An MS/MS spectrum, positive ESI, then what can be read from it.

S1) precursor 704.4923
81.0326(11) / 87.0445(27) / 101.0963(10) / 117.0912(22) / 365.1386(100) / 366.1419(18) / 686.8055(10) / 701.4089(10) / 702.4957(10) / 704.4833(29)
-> By mass alone: 117.0912 C6H13O2+, 101.0963 C6H13O+, 87.0445 C4H7O2+. tR 624 s.

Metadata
Organism: Homo sapiens
Mass spectrometer: maXis
Material: feces
Study: Danone fermentation study
